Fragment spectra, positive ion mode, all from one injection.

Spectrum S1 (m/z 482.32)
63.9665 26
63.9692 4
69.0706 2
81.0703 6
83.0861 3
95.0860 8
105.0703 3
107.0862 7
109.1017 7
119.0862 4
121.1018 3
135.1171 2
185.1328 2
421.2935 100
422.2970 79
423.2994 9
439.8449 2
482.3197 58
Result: By mass alone: 109.1017 C8H13+, 107.0862 C8H11+, 95.0860 C7H11+, 81.0703 C6H9+. Formula: undetermined. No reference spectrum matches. RT = 341 s

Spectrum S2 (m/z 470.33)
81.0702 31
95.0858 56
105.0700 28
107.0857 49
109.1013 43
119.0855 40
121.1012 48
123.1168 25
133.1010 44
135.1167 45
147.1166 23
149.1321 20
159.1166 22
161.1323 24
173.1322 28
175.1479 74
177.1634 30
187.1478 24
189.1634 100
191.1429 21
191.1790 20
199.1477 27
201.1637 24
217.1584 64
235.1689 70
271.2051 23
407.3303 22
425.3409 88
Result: By mass alone: 173.1322 C13H17+, 161.1323 C12H17+, 119.0855 C9H11+, 109.1013 C8H13+, 107.0857 C8H11+, 105.0700 C8H9+, 95.0858 C7H11+, 81.0702 C6H9+. Formula: undetermined. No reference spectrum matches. RT = 345 s

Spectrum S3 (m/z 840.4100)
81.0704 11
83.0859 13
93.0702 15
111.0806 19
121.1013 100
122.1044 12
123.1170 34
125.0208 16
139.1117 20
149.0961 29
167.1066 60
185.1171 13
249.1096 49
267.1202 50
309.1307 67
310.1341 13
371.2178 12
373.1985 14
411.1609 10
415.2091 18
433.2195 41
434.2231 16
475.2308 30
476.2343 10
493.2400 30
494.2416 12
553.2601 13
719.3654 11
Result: By mass alone: 111.0806 C7H11O+, 93.0702 C7H9+, 83.0859 C6H11+, 81.0704 C6H9+. Formula: undetermined. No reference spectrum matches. RT = 347 s

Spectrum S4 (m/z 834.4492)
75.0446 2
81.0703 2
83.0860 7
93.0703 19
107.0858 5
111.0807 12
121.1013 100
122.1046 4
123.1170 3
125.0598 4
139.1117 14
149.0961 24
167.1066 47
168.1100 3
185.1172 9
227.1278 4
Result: By mass alone: 111.0807 C7H11O+, 107.0858 C8H11+, 93.0703 C7H9+, 83.0860 C6H11+. Formula: undetermined. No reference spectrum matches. RT = 347 s

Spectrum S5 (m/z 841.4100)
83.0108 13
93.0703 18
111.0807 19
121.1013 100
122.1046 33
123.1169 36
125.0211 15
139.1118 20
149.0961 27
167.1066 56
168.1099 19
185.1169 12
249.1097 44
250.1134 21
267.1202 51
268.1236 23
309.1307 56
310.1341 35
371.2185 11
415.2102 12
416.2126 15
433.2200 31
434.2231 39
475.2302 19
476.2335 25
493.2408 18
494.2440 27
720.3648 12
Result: By mass alone: 111.0807 C7H11O+, 93.0703 C7H9+. Formula: undetermined. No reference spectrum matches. RT = 347 s

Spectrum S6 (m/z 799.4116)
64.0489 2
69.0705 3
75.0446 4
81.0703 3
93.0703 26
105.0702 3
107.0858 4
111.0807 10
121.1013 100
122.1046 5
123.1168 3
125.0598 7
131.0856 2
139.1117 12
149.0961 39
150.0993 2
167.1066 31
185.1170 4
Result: By mass alone: 125.0598 C7H9O2+, 111.0807 C7H11O+, 93.0703 C7H9+. Formula: undetermined. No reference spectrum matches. RT = 348 s

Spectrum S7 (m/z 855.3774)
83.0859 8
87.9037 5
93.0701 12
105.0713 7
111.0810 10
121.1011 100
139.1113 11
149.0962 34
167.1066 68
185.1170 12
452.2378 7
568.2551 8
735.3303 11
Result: By mass alone: 111.0810 C7H11O+, 93.0701 C7H9+, 83.0859 C6H11+. Formula: undetermined. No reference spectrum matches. RT = 348 s

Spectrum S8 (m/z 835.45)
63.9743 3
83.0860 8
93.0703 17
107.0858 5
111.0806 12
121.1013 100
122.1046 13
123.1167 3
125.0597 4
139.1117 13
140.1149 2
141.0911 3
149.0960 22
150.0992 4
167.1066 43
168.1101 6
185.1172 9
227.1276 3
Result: By mass alone: 111.0806 C7H11O+, 107.0858 C8H11+, 93.0703 C7H9+, 83.0860 C6H11+. Formula: undetermined. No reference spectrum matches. RT = 348 s

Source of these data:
Sample origin: Euphorbiaceae
Instrument: Q-Exactive Plus
Preparation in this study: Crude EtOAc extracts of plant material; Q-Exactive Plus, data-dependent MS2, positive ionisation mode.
Material: plant crude extract
Method: Q-Exactive Plus, ddMS2, positive mode
Extract: ethyl acetate
Setting: New Caledonia
Project: New Caledonian Euphorbiaceae part1
